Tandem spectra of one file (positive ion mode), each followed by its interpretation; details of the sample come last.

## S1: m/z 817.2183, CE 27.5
81.0343 : 5 [C5H5O+]
91.0549 : 26 [C7H7+]
119.0495 : 36 [C8H7O+]
147.0441 : 34 [C9H7O2+]
165.0187 : 8 [C8H5O4+]
175.0392 : 56 [C10H7O3+]
207.0654 : 100 [C11H11O4+]
297.0762 : 6 [C17H13O5+]
299.0552 : 58 [C16H11O6+]
300.0614 : 5
311.0561 : 7 [C17H11O6+]
325.0704 : 13 [C18H13O6+]
329.0656 : 26 [C17H13O7+]
339.0859 : 8
351.1082 : 5 [C17H19O8+]
353.0656 : 16 [C19H13O7+]
365.0655 : 9 [C20H13O7+]
377.0657 : 6 [C21H13O7+]
395.0761 : 10 [C21H15O8+]
413.0870 : 6 [C21H17O9+]
431.0977 : 7 [C21H19O10+]
667.1661 : 13 [C33H31O15+]
697.1747 : 8
721.1765 : 9 [C36H33O16+ (C2H8O4 lost)]
751.1852 : 7
763.1874 : 5 [C38H35O17+ (3 H2O lost)]
781.1989 : 9 [C38H37O18+ (2 H2O lost)]
799.2049 : 7
Assignment: [M+H]+ of C38H40O20; a weak lead is 7-O-(6-sinapoylglucosyl)isoorientin, COc1cc(C=CC(=O)OCC2OC(Oc3cc4oc(-c5ccc(O)c(O)c5)cc(=O)c4c(O)c3C3OC(CO)C(O)C(O)C3O)C(O)C(O)C2O)cc(OC)c1O or something close to it. Confidence 0.52.
Candidates for C38H40O20 [M+H]+, with the chance of each: 7-O-(6-sinapoylglucosyl)isoorientin, COc1cc(C=CC(=O)OCC2OC(Oc3cc4oc(-c5ccc(O)c(O)c5)cc(=O)c4c(O)c3C3OC(CO)C(O)C(O)C3O)C(O)C(O)C2O)cc(OC)c1O 27%; none of these 73%

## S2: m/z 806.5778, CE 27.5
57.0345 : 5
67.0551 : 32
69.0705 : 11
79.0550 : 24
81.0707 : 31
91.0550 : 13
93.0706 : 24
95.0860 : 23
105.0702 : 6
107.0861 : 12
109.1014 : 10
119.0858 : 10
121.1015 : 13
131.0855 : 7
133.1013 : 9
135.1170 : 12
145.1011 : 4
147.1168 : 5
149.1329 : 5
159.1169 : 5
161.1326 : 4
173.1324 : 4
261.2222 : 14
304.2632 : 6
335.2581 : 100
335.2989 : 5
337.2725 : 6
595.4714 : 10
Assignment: By mass alone: 135.1170 C10H15+, 133.1013 C10H13+, 131.0855 C10H11+, 121.1015 C9H13+, 119.0858 C9H11+, 109.1014 C8H13+, 107.0861 C8H11+, 105.0702 C8H9+, 95.0860 C7H11+. No formula scored well. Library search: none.

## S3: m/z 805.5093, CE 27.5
57.0344 : 21 [C3H5O+]
67.0550 : 78 [C5H7+]
69.0705 : 13 [C5H9+]
79.0549 : 50 [C6H7+]
81.0705 : 61 [C6H9+]
91.0548 : 38 [C7H7+]
93.0704 : 44 [C7H9+]
95.0497 : 59 [C6H7O+]
95.0861 : 36 [C7H11+]
105.0703 : 24 [C8H9+]
107.0858 : 24 [C8H11+]
109.0652 : 62 [C7H9O+]
109.1013 : 12 [C8H13+]
113.0601 : 24 [C6H9O2+]
117.0703 : 15 [C9H9+]
119.0858 : 16 [C9H11+]
121.1014 : 15 [C9H13+]
131.0855 : 19 [C10H11+]
133.1011 : 12 [C10H13+]
135.0806 : 37 [C9H11O+]
145.1014 : 15 [C11H13+]
217.1587 : 12 [C15H21O+]
273.1852 : 36 [C18H25O2+]
291.1954 : 100 [C18H27O3+]
335.2580 : 82 [C21H35O3+]
365.2314 : 18
607.4363 : 13 [C39H59O5+]
625.4456 : 54 [C39H61O6+]
Assignment: Tentative composition C45H73O12+. Confidence 0.53.

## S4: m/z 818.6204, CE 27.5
57.0708 : 29 [C4H9+]
71.0864 : 31 [C5H11+]
73.0656 : 11 [C4H9O+]
83.0863 : 5 [C6H11+]
85.1019 : 17 [C6H13+]
87.0448 : 14 [C4H7O2+]
89.0604 : 100 [C4H9O2+]
97.1018 : 5 [C7H13+]
117.0914 : 11 [C6H13O2+]
131.0708 : 4 [C6H11O3+]
133.0861 : 49 [C6H13O3+]
177.1124 : 20 [C8H17O4+]
299.2956 : 5 [C19H39O2+]
Assignment: [M+NH4]+ of C41H84O14; a weak lead is CCCCCCCCCCCCCCCOCCOCCOCCOCCOCCOCCOCCOCCOCCOCCOCCOCCOCCO or something close to it. Confidence 0.51.
Candidates for C41H84O14 [M+NH4]+, with the chance of each: CCCCCCCCCCCCCCCOCCOCCOCCOCCOCCOCCOCCOCCOCCOCCOCCOCCOCCO 51%; none of these 49%

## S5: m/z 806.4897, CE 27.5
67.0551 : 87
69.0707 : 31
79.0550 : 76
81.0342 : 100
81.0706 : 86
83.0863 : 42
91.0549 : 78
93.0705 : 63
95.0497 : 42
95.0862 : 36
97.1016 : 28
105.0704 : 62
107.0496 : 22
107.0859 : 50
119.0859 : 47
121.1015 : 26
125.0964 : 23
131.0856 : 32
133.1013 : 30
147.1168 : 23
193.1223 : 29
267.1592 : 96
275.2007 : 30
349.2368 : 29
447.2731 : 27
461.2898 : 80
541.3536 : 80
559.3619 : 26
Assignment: By mass alone: 147.1168 C11H15+, 133.1013 C10H13+, 131.0856 C10H11+, 125.0964 C8H13O+, 121.1015 C9H13+, 119.0859 C9H11+, 107.0859 C8H11+, 107.0496 C7H7O+, 105.0704 C8H9+, 97.1016 C7H13+, 95.0862 C7H11+, 95.0497 C6H7O+, 93.0705 C7H9+, 91.0549 C7H7+. Possible markers: 91.0549 (benzyl or tropylium). No formula scored well. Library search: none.

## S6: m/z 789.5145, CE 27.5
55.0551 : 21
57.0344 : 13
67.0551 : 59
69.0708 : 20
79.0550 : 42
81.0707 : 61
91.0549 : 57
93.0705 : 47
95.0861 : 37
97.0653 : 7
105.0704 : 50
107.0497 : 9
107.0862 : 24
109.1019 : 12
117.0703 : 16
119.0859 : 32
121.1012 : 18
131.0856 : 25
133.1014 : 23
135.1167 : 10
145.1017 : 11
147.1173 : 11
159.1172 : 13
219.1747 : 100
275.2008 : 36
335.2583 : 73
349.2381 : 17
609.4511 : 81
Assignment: Neutral losses: C6H12O6 to 609.4511. By mass alone: 159.1172 C12H15+, 147.1173 C11H15+, 145.1017 C11H13+, 135.1167 C10H15+, 133.1014 C10H13+, 131.0856 C10H11+, 121.1012 C9H13+, 119.0859 C9H11+, 117.0703 C9H9+, 109.1019 C8H13+, 107.0862 C8H11+, 107.0497 C7H7O+, 105.0704 C8H9+, 97.0653 C6H9O+, 95.0861 C7H11+, 93.0705 C7H9+. No formula scored well. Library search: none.

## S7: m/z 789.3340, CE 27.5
108.0813 : 29 [C7H10N+]
120.0811 : 20 [C8H10N+]
122.0604 : 20 [C7H8NO+]
136.0759 : 37 [C8H10NO+]
138.0914 : 23 [C8H12NO+]
148.0759 : 22 [C9H10NO+]
166.0865 : 27 [C9H12NO2+]
237.1017 : 17
239.1181 : 31 [C15H15N2O+]
251.1182 : 38 [C16H15N2O+]
263.1180 : 23 [C17H15N2O+]
267.1129 : 32 [C16H15N2O2+]
279.1128 : 46 [C17H15N2O2+]
281.1282 : 17 [C17H17N2O2+]
285.1235 : 20 [C16H17N2O3+]
291.1126 : 20 [C18H15N2O2+]
297.1238 : 29 [C17H17N2O3+]
311.1388 : 36 [C18H19N2O3+]
471.1759 : 18 [C24H27N2O8+]
481.1639 : 18 [C28H23N3O5+•]
593.2372 : 46 [C31H35N3O9+•]
594.2447 : 40 [C31H36N3O9+]
606.2462 : 37 [C32H36N3O9+]
620.2242 : 26 [C32H34N3O10+]
634.2399 : 100 [C33H36N3O10+]
666.2656 : 52 [C34H40N3O11+]
739.2966 : 21 [C40H43N4O10+ (CH6O2 lost)]
757.3085 : 82 [C40H45N4O11+ (CH4O lost)]
Assignment: Likely formula C41H48N4O12 ([M+H]+, ion C41H49N4O12+). Confidence 0.77.

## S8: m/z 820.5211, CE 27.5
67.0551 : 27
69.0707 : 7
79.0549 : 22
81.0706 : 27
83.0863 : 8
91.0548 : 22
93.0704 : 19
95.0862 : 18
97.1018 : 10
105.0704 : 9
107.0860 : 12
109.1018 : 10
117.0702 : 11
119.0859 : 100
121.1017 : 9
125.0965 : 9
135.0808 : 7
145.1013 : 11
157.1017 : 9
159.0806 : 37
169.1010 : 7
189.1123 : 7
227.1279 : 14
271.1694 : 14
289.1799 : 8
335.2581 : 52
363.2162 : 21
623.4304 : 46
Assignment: By mass alone: 169.1010 C13H13+, 157.1017 C12H13+, 145.1013 C11H13+, 135.0808 C9H11O+, 125.0965 C8H13O+, 121.1017 C9H13+, 119.0859 C9H11+, 117.0702 C9H9+, 109.1018 C8H13+, 107.0860 C8H11+, 105.0704 C8H9+, 97.1018 C7H13+, 93.0704 C7H9+, 91.0548 C7H7+. Possible markers: 91.0548 (benzyl or tropylium). No formula scored well. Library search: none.

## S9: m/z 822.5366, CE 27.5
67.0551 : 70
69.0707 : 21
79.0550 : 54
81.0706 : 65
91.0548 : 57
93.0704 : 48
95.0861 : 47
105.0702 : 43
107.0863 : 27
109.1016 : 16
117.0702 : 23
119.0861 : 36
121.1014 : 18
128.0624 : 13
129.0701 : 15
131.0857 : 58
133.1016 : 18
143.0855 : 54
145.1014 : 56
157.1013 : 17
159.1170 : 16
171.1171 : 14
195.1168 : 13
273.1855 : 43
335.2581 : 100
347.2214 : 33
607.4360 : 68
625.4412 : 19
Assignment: By mass alone: 171.1171 C13H15+, 159.1170 C12H15+, 157.1013 C12H13+, 145.1014 C11H13+, 143.0855 C11H11+, 133.1016 C10H13+, 131.0857 C10H11+, 129.0701 C10H9+, 121.1014 C9H13+, 119.0861 C9H11+, 117.0702 C9H9+, 109.1016 C8H13+, 105.0702 C8H9+, 95.0861 C7H11+, 93.0704 C7H9+, 91.0548 C7H7+. Possible markers: 91.0548 (benzyl or tropylium). No formula scored well. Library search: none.

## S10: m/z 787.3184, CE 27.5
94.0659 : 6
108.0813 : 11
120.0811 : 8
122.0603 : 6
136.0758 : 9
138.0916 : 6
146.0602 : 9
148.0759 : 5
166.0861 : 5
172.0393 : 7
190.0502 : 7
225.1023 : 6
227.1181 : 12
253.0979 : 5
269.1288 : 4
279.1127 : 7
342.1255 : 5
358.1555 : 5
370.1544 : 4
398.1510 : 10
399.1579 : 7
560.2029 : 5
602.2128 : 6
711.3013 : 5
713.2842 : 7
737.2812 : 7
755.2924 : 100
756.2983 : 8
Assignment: Neutral losses: CH4O to 755.2924. By mass alone: 138.0916 C8H12NO+, 136.0758 C8H10NO+, 122.0603 C7H8NO+, 120.0811 C8H10N+, 108.0813 C7H10N+. No formula scored well. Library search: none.

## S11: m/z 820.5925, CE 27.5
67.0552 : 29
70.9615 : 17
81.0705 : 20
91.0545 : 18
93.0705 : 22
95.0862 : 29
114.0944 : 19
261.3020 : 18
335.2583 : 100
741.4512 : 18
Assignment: By mass alone: 95.0862 C7H11+, 93.0705 C7H9+, 91.0545 C7H7+, 81.0705 C6H9+. Possible markers: 91.0545 (benzyl or tropylium). No formula scored well. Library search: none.

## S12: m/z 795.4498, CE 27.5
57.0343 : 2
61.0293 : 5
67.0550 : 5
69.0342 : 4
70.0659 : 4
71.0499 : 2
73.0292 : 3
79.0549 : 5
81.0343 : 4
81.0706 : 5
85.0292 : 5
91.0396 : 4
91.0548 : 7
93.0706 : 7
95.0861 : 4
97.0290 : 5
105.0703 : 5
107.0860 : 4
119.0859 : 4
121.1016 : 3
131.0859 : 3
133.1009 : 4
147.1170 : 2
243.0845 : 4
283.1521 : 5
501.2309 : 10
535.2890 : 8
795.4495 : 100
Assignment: By mass alone: 147.1170 C11H15+, 131.0859 C10H11+, 121.1016 C9H13+, 119.0859 C9H11+, 107.0860 C8H11+, 105.0703 C8H9+, 97.0290 C5H5O2+, 95.0861 C7H11+, 91.0548 C7H7+. Possible markers: 91.0548 (benzyl or tropylium). No formula scored well. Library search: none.

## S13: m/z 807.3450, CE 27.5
96.0814 : 18 [C6H10N+]
108.0813 : 19 [C7H10N+]
110.0969 : 27 [C7H12N+]
120.0812 : 17 [C8H10N+]
138.0914 : 34 [C8H12NO+]
166.0866 : 36 [C9H12NO2+]
225.1021 : 20 [C14H13N2O+]
239.1178 : 25 [C15H15N2O+]
251.1180 : 31 [C16H15N2O+]
253.1337 : 19 [C16H17N2O+]
263.1183 : 21 [C17H15N2O+]
265.1338 : 30 [C17H17N2O+]
281.1289 : 26 [C17H17N2O2+]
293.1284 : 15 [C18H17N2O2+]
299.1393 : 19 [C17H19N2O3+]
309.1233 : 69 [C18H17N2O3+]
311.1393 : 29 [C18H19N2O3+]
327.1342 : 100 [C18H19N2O4+]
337.1185 : 15 [C19H17N2O4+]
341.1503 : 16 [C19H21N2O4+]
369.1450 : 40 [C20H21N2O5+]
371.1607 : 35 [C20H23N2O5+]
448.1860 : 29 [C22H28N2O8+•]
460.1870 : 41 [C26H26N3O5+]
480.2131 : 55 [C26H30N3O6+]
492.2139 : 88 [C27H30N3O6+]
613.2664 : 23
624.2571 : 15 [C32H38N3O10+]
Assignment: [M+H]+ of C41H50N4O13; a weak lead is C=CC1=C(C)C(Cc2[nH]c(C3c4[nH]c(Cc5[nH]c(C=O)c(C)c5CCOC5OC(CO)C(O)C(O)C5O)c(C)c4C(=O)C3C(=O)OC)c(CCC(=O)O)c2C)NC1=O or something close to it. Likely class: Tetrapyrroles and derivatives. Confidence 0.54.
Candidates for C41H50N4O13 [M+H]+, with the chance of each: C=CC1=C(C)C(Cc2[nH]c(C3c4[nH]c(Cc5[nH]c(C=O)c(C)c5CCOC5OC(CO)C(O)C(O)C5O)c(C)c4C(=O)C3C(=O)OC)c(CCC(=O)O)c2C)NC1=O 54%; none of these 46%

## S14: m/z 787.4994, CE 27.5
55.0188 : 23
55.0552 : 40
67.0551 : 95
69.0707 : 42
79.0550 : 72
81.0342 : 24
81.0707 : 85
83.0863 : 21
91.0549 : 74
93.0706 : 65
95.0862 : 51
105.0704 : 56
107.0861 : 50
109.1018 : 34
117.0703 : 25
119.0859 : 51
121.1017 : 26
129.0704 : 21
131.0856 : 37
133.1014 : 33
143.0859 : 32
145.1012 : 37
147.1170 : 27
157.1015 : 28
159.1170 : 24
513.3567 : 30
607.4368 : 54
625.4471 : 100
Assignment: Neutral losses: C6H10O5 to 625.4471, C6H12O6 to 607.4368. By mass alone: 159.1170 C12H15+, 157.1015 C12H13+, 147.1170 C11H15+, 145.1012 C11H13+, 143.0859 C11H11+, 133.1014 C10H13+, 131.0856 C10H11+, 129.0704 C10H9+, 121.1017 C9H13+, 119.0859 C9H11+, 117.0703 C9H9+, 109.1018 C8H13+, 107.0861 C8H11+, 105.0704 C8H9+, 95.0862 C7H11+, 91.0549 C7H7+. Possible markers: 91.0549 (benzyl or tropylium). No formula scored well. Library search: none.

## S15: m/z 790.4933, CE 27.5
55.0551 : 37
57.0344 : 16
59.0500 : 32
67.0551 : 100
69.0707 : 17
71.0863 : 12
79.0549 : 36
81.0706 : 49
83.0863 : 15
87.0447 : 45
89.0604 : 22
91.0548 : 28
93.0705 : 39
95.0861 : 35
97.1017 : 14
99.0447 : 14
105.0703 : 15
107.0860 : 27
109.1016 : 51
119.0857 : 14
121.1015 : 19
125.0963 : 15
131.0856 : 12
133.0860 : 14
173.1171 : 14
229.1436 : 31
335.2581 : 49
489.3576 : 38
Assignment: By mass alone: 173.1171 C9H17O3+, 133.0860 C6H13O3+, 131.0856 C10H11+, 125.0963 C8H13O+, 121.1015 C9H13+, 119.0857 C9H11+, 109.1016 C8H13+, 107.0860 C8H11+, 105.0703 C8H9+, 99.0447 C5H7O2+, 97.1017 C7H13+, 95.0861 C7H11+, 93.0705 C7H9+, 91.0548 C7H7+, 89.0604 C4H9O2+, 87.0447 C4H7O2+. Possible markers: 91.0548 (benzyl or tropylium), 89.0604 (polyethylene glycol unit). No formula scored well. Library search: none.

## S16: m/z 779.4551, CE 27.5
55.0551 : 2 [C4H7+]
57.0343 : 2 [C3H5O+]
61.0293 : 5 [C2H5O2+]
67.0551 : 4 [C5H7+]
69.0343 : 3 [C4H5O+]
69.0707 : 1 [C5H9+]
73.0292 : 4 [C3H5O2+]
79.0549 : 4 [C6H7+]
81.0341 : 3 [C5H5O+]
81.0706 : 5 [C6H9+]
85.0291 : 6 [C4H5O2+]
91.0396 : 4 [C3H7O3+]
91.0548 : 3 [C7H7+]
93.0705 : 5 [C7H9+]
95.0862 : 3 [C7H11+]
97.0290 : 5 [C5H5O2+]
101.0239 : 2 [C4H5O3+]
105.0702 : 2 [C8H9+]
107.0858 : 2 [C8H11+]
109.1017 : 2 [C8H13+]
119.0861 : 1 [C9H11+]
121.1016 : 2 [C9H13+]
127.0393 : 1 [C6H7O3+]
243.0841 : 2 [C9H16NaO6+]
283.1519 : 5 [C13H24NaO5+]
501.2299 : 7
519.2936 : 7 [C27H44NaO8+]
779.4550 : 100 [C40H68NaO13+ precursor]
Assignment: Likely formula C40H68O13 ([M+Na]+, ion C40H68NaO13+). Confidence 0.81.

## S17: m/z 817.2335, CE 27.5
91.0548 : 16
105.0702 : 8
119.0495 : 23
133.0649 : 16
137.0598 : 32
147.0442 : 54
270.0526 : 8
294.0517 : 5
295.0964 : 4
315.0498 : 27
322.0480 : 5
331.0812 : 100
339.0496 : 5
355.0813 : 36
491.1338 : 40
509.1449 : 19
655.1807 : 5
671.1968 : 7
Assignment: By mass alone: 105.0702 C8H9+, 91.0548 C7H7+. Possible markers: 91.0548 (benzyl or tropylium). No formula scored well. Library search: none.

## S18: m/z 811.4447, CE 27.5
57.0344 : 3 [C3H5O+]
61.0293 : 5 [C2H5O2+]
67.0551 : 6 [C5H7+]
69.0344 : 4 [C4H5O+]
69.0708 : 3 [C5H9+]
73.0291 : 5 [C3H5O2+]
79.0551 : 5 [C6H7+]
81.0343 : 7 [C5H5O+]
81.0706 : 6 [C6H9+]
85.0292 : 6 [C4H5O2+]
91.0397 : 3 [C3H7O3+]
91.0549 : 7 [C7H7+]
93.0705 : 5 [C7H9+]
95.0865 : 3 [C7H11+]
97.0290 : 4 [C5H5O2+]
105.0703 : 4 [C8H9+]
107.0858 : 4 [C8H11+]
119.0859 : 3 [C9H11+]
121.1017 : 2 [C9H13+]
131.0857 : 3 [C10H11+]
133.1012 : 3 [C10H13+]
147.1170 : 3 [C11H15+]
243.0844 : 4 [C9H16NaO6+]
283.1504 : 3
501.2313 : 14 [C22H38NaO11+]
551.2821 : 7 [C27H44NaO10+]
721.3758 : 4
811.4453 : 100 [C40H68NaO15+ precursor]
Assignment: Tentative composition C40H68NaO15+. Confidence 0.56.

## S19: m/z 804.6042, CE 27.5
57.0708 : 29 [C4H9+]
69.0706 : 5 [C5H9+]
71.0863 : 26 [C5H11+]
73.0656 : 11 [C4H9O+]
81.0705 : 4 [C6H9+]
83.0862 : 5 [C6H11+]
85.1018 : 16 [C6H13+]
87.0447 : 14 [C4H7O2+]
89.0603 : 100 [C4H9O2+]
97.1018 : 5 [C7H13+]
112.0759 : 7
117.0914 : 10 [C6H13O2+]
133.0861 : 45 [C6H13O3+]
140.0707 : 7
177.1124 : 19 [C8H17O4+]
221.1384 : 4 [C10H21O5+]
285.2792 : 5 [C18H37O2+]
Assignment: [M+NH4]+ of C40H82O14; a weak lead is CCCCCCCCCCCCCCOCCOCCOCCOCCOCCOCCOCCOCCOCCOCCOCCOCCOCCO or something close to it. Confidence 0.51.
Candidates for C40H82O14 [M+NH4]+, with the chance of each: CCCCCCCCCCCCCCOCCOCCOCCOCCOCCOCCOCCOCCOCCOCCOCCOCCOCCO 51%; none of these 49%

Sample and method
Source given for the study: Phyllostachys edulis
Instrument: Q Exactive
Study: Reference metabolome of Phyllostachys edulis, several tissues, redundant spectra removed
